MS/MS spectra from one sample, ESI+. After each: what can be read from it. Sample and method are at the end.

{"spectrum": "F1", "z": "1+", "precursor_mz": 387.1931, "mzs": [57.0708, 71.0499, 83.0498, 93.0702, 95.0863, 99.0445, 101.0603, 109.1016, 123.0808, 170.0968, 171.1044, 174.0915, 175.0158, 227.0467, 231.0785, 275.0683, 331.1309, 332.1339], "intensities": [108, 102, 249, 43, 40, 46, 131, 41, 50, 64, 50, 67, 818, 69, 193, 293, 999, 115], "assignment": ["C4H9+", "C4H7O+", "C5H7O+", "C7H9+", "", "C5H7O2+", "C5H9O2+", "C8H13+", "C8H11O+", "", "", "", "", "C12H7N2O3+ loss of C9H20O2", "C12H11N2O3+ loss of C9H16O2", "C13H11N2O5+ loss of C8H16", "C17H19N2O5+ loss of C4H8", ""]}
-> Best ion formula, uncertain: C21H27N2O5+. Estimated probability 0.75. RT = 23.3 min

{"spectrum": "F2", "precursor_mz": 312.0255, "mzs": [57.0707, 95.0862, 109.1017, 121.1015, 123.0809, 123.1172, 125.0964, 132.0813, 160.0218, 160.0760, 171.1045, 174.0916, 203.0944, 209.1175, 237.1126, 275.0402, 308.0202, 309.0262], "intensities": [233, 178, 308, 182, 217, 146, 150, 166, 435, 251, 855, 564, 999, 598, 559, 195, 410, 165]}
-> Fragments with one fitting formula: 132.0813 C9H10N+, 109.1017 C8H13+, 95.0862 C7H11+, 57.0707 C4H9+. RT = 23.3 min

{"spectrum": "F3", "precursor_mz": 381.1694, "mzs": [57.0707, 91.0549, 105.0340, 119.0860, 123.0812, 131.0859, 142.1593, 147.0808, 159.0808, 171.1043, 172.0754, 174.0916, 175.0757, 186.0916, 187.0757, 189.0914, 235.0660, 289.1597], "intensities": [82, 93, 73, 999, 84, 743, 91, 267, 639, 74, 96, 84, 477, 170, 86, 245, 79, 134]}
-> Ranked ion formulas (unconfirmed): C15H29N2O7S+ (score 0.21, explains 90%). Fragments with one fitting formula: 142.1593 C9H20N+, 131.0859 C10H11+, 123.0812 C8H11O+, 119.0860 C9H11+, 91.0549 C7H7+, 57.0707 C4H9+. RT = 23.3 min

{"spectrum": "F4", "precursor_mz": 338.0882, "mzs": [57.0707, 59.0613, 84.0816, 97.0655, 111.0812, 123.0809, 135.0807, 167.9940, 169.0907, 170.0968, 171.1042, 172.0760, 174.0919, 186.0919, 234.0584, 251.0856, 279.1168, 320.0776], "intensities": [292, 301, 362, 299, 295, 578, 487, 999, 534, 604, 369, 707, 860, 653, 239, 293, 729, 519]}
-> Fragments with one fitting formula: 123.0809 C8H11O+, 111.0812 C7H11O+, 97.0655 C6H9O+, 84.0816 C5H10N+, 59.0613 C2H7N2+, 57.0707 C4H9+. Possible markers: 84.0816 (lysine or pipecolate immonium). RT = 23.3 min

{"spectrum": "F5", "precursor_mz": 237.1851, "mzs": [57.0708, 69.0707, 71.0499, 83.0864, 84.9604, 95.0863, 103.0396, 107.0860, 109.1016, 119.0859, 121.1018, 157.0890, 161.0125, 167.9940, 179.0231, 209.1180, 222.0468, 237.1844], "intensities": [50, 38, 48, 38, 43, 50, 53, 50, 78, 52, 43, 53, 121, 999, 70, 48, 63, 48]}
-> Likely formula C15H24O2 ([M+H]+, ion C15H25O2+). Much of the strong signal is not assigned to this ion. RT = 23.3 min

{"spectrum": "F6", "precursor_mz": 330.3005, "mzs": [57.0708, 83.0499, 88.0223, 95.0862, 98.9849, 101.0604, 105.0706, 109.1017, 116.0534, 123.1173, 170.0968, 174.0919, 175.0159, 186.0918, 199.9661, 234.0587, 268.2640, 275.0683], "intensities": [347, 354, 307, 277, 577, 232, 242, 473, 297, 294, 224, 349, 999, 241, 391, 257, 749, 294], "assignment": ["C4H9+", "C5H7O+", "", "C7H11+", "", "C5H9O2+", "C8H9+", "C8H13+", "", "C9H15+", "", "", "", "", "", "", "C17H34NO+ loss of C2H6O2", ""]}
-> Best ion formula, uncertain: C19H40NO3+. Estimated probability 0.66. RT = 23.3 min

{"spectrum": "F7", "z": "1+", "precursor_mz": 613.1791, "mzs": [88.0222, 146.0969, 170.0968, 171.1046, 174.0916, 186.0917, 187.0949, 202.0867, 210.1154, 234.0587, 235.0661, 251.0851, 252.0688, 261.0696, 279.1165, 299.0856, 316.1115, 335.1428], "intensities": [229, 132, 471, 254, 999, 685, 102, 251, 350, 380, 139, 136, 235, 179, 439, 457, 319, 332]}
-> Fragments with one fitting formula: 146.0969 C10H12N+. RT = 23.3 min

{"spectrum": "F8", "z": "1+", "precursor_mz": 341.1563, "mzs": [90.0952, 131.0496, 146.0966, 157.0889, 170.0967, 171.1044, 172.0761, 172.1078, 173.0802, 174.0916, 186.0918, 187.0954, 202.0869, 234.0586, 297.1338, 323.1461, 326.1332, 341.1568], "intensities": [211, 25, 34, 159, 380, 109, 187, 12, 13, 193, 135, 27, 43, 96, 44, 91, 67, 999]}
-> Mass differences fit H2O to 323.1461. RT = 23.3 min

{"spectrum": "F9", "z": "1+", "precursor_mz": 376.2595, "mzs": [57.0706, 174.0912, 209.1288, 275.1765, 292.2024, 293.1858, 294.1888, 302.1867, 303.1897, 358.2500, 376.2601], "intensities": [43, 8, 41, 10, 56, 118, 11, 158, 20, 29, 999], "assignment": ["C4H9+ (piece *C(C)(C)C)", "", "C11H17N2O2+ loss of C10H17NO", "C16H23N2O2+ (piece *c1cc(NC(=O)C(C)(C)C)cc(NC(=O)C(C)(C)C)c1)", "C16H26N3O2+ (piece *Nc1cc(NC(=O)C(C)(C)C)cc(NC(=O)C(C)(C)C)c1)", "", "", "C17H24N3O2+ loss of C4H10O", "", "C21H32N3O2+ loss of H2O", "C21H34N3O3+ (precursor)"]}
-> Likely CC(C)(C)C(=O)Nc1cc(NC(=O)C(C)(C)C)cc(NC(=O)C(C)(C)C)c1 (C21H33N3O3, [M+H]+). Estimated probability 0.76. RT = 23.3 min.
Possible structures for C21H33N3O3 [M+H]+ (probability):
  CC(C)(C)C(=O)Nc1cc(NC(=O)C(C)(C)C)cc(NC(=O)C(C)(C)C)c1 76%
  not listed 24%

{"spectrum": "F10", "precursor_mz": 239.1645, "mzs": [57.0708, 69.0707, 72.0452, 83.0863, 95.0862, 105.0340, 109.1017, 113.0602, 119.0860, 121.1016, 123.0809, 123.1172, 161.1329, 167.9940, 168.9972, 169.9896, 179.1432, 222.0409], "intensities": [237, 210, 612, 191, 268, 381, 280, 272, 510, 250, 621, 182, 195, 999, 384, 325, 171, 808], "assignment": ["C4H9+ loss of C10H14O3", "C5H9+ loss of C9H14O3", "", "C6H11+ loss of C8H12O3", "C7H11+ loss of C7H12O3", "C7H5O+ loss of C7H18O2", "C8H13+ loss of C6H10O3", "C6H9O2+ loss of C8H14O", "C9H11+ loss of C5H12O3", "C9H13+ loss of C5H10O3", "C8H11O+ loss of C6H12O2", "C9H15+ loss of C5H8O3", "C12H17+ loss of C2H6O3", "", "", "", "C12H19O+ loss of C2H4O2", ""]}
-> Likely formula C14H22O3 ([M+H]+, ion C14H23O3+). Estimated probability 0.88. RT = 23.3 min

{"spectrum": "F11", "precursor_mz": 398.1964, "mzs": [119.0858, 120.0811, 131.0495, 146.0966, 157.0893, 159.0809, 170.0967, 171.1021, 172.0760, 172.1078, 174.0917, 175.0952, 186.0917, 202.0867, 234.0587, 235.0621, 252.0690, 384.1123], "intensities": [99, 305, 69, 80, 132, 77, 999, 446, 214, 74, 631, 170, 401, 153, 313, 122, 149, 58], "assignment": ["C9H11+", "C8H10N+", "C9H7O+", "C10H12N+", "C11H11N+•", "C11H11O+", "", "", "C11H10NO+", "", "", "", "C12H12NO+", "C12H12NO2+ loss of C11H16O3", "", "", "", ""]}
-> Best ion formula, uncertain: C23H28NO5+. Estimated probability 0.56. RT = 23.3 min

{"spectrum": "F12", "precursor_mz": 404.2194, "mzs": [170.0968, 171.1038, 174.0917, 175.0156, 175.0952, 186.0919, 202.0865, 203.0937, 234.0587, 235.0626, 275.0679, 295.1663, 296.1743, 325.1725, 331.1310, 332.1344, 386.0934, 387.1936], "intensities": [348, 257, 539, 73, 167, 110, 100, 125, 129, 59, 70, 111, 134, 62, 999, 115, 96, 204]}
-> Mass differences fit NH3 to 387.1936. RT = 23.3 min

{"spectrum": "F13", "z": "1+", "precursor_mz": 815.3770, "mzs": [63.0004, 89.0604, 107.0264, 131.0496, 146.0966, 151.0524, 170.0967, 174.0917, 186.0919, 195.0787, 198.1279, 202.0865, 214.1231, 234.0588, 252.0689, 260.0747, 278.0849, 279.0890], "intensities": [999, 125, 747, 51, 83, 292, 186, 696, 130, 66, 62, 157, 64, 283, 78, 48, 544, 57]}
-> Fragments with one fitting formula: 146.0966 C10H12N+, 89.0604 C4H9O2+. RT = 23.3 min

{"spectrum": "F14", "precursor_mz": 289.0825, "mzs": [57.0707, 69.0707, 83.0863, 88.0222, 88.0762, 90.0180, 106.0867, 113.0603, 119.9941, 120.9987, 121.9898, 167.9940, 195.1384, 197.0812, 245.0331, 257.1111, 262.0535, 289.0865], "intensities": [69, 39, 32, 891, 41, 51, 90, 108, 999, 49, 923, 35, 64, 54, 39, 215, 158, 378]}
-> Fragments with one fitting formula: 113.0603 C6H9O2+, 106.0867 C4H12NO2+, 57.0707 C4H9+. RT = 23.3 min

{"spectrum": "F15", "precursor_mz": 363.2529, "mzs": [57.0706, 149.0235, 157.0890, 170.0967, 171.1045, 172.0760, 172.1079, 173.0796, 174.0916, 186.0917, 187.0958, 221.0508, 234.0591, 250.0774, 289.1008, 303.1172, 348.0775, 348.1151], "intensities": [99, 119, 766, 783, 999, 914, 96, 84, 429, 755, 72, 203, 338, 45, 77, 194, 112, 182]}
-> Fragments with one fitting formula: 57.0706 C4H9+. RT = 23.3 min

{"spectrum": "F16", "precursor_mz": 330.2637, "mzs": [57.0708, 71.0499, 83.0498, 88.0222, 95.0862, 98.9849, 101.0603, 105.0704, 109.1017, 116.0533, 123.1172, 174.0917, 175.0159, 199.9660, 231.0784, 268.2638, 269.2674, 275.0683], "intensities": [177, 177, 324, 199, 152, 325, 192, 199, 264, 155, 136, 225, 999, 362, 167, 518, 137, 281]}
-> Best ion formula, uncertain: C18H36NO4+. RT = 23.3 min

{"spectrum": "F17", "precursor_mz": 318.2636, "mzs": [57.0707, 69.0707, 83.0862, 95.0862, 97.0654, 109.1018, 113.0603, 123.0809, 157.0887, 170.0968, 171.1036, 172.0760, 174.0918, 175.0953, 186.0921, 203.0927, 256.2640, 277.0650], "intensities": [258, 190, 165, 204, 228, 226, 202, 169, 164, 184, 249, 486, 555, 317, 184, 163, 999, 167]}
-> Ranked ion formulas (unconfirmed): C17H36NO4+ (score 0.45, explains 73%). Fragments with one fitting formula: 113.0603 C6H9O2+, 109.1018 C8H13+, 97.0654 C6H9O+, 95.0862 C7H11+, 83.0862 C6H11+, 69.0707 C5H9+, 57.0707 C4H9+. RT = 23.3 min

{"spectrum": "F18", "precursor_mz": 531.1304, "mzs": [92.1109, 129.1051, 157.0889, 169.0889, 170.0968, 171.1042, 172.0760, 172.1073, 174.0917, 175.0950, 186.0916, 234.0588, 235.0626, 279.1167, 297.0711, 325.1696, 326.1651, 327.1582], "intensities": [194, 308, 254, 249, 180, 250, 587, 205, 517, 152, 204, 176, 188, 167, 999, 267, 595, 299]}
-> No annotation. RT = 23.3 min

{"spectrum": "F19", "z": "1+", "precursor_mz": 335.1425, "mzs": [84.0815, 140.0924, 146.0967, 157.0889, 169.0910, 170.0968, 171.1044, 172.0760, 172.1078, 173.0799, 174.0918, 186.0918, 202.0869, 234.0588, 292.1241, 317.1327, 320.1183, 335.1429], "intensities": [216, 26, 28, 137, 42, 391, 91, 153, 24, 22, 177, 87, 42, 98, 52, 85, 47, 999], "assignment": ["C5H10N+", "", "C10H12N+ loss of C7H11NO3S", "C11H11N+•", "", "", "", "C11H10NO+ loss of C6H13NO2S", "", "", "", "C12H12NO+ loss of C5H11NO2S", "C12H12NO2+ loss of C5H11NOS", "C12H12NO2S+ loss of C5H11NO", "", "C17H21N2O2S+ loss of H2O", "", "C17H23N2O3S+ (precursor)"]}
-> [M+H]+ of C17H22N2O3S; a weak lead is 1-[5-(dimethylamino)naphthalen-1-yl]sulfonylpiperidin-3-ol, CN(C)c1cccc2c(S(=O)(=O)N3CCCC(O)C3)cccc12 or something close to it. Estimated probability 0.52. RT = 23.3 min.
Possible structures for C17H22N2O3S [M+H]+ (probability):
  1-[5-(dimethylamino)naphthalen-1-yl]sulfonylpiperidin-3-ol, CN(C)c1cccc2c(S(=O)(=O)N3CCCC(O)C3)cccc12 41%
  1-[5-(dimethylamino)naphthalen-1-yl]sulfonylpiperidin-4-ol, CN(C)c1cccc2c(S(=O)(=O)N3CCC(O)CC3)cccc12 17%
  CN(C)c1cccc2c(S(=O)(=O)N3CCCC3CO)cccc12 4%
  not listed 38%

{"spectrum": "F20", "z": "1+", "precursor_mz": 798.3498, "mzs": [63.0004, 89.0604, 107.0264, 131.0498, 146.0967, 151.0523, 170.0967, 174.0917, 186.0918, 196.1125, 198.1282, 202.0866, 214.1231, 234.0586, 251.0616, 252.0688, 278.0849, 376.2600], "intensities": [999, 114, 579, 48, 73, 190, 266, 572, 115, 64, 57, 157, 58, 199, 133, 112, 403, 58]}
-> Fragments with one fitting formula: 146.0967 C10H12N+, 89.0604 C4H9O2+. RT = 23.3 min

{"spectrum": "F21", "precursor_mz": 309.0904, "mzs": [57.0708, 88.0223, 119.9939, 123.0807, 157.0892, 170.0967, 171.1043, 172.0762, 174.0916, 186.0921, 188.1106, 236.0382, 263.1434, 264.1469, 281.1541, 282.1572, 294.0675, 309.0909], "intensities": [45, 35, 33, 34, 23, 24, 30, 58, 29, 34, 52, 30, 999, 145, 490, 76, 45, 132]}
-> Best ion formula, uncertain: C14H17N2O4S+. Much of the strong signal is not assigned to this ion. RT = 23.3 min

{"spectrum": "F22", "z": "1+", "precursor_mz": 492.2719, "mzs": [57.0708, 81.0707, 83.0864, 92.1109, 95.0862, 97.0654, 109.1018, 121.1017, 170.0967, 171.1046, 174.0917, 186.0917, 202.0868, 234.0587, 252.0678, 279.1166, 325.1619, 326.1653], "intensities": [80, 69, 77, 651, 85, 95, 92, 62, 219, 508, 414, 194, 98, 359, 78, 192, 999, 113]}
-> Fragments with one fitting formula: 121.1017 C9H13+, 109.1018 C8H13+, 97.0654 C6H9O+, 95.0862 C7H11+, 83.0864 C6H11+, 81.0707 C6H9+, 57.0708 C4H9+. RT = 23.3 min

{"spectrum": "F23", "precursor_mz": 297.2062, "mzs": [57.0708, 69.0707, 81.0706, 83.0863, 89.0427, 95.0863, 97.0655, 107.0861, 109.1018, 121.1017, 123.0809, 123.1174, 125.0965, 172.0759, 250.1191, 251.1435, 279.1380, 279.2314], "intensities": [465, 419, 606, 422, 302, 886, 399, 367, 999, 912, 929, 485, 481, 414, 457, 608, 327, 395], "assignment": ["C4H9+", "C5H9+", "C6H9+", "C6H11+", "", "C7H11+", "C6H9O+", "C8H11+ loss of C9H18O4", "C8H13+ loss of C9H16O4", "C9H13+ loss of C8H16O4", "C8H11O+ loss of C9H18O3", "C9H15+ loss of C8H14O4", "C8H13O+ loss of C9H16O3", "", "", "", "", ""]}
-> Best ion formula, uncertain: C17H29O4+. Estimated probability 0.75. RT = 23.3 min

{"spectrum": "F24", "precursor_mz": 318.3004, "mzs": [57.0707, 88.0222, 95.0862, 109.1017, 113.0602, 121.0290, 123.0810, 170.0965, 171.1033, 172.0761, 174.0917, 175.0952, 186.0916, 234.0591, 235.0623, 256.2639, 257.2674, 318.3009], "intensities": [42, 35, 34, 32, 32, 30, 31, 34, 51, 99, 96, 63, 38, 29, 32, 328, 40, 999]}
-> Best ion formula, uncertain: C18H40NO3+. RT = 23.3 min

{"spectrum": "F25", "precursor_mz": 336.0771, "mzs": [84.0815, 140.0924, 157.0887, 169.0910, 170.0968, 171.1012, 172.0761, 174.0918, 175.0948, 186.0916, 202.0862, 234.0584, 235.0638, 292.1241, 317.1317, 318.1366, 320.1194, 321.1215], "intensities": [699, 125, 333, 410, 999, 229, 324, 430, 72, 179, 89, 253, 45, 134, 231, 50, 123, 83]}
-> Fragments with one fitting formula: 84.0815 C5H10N+. Possible markers: 84.0815 (lysine or pipecolate immonium). RT = 23.3 min

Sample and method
Source given for the study: environmental samples
Sample metadata: method: amino acid targeted analysis; material: fracking fluid
Title: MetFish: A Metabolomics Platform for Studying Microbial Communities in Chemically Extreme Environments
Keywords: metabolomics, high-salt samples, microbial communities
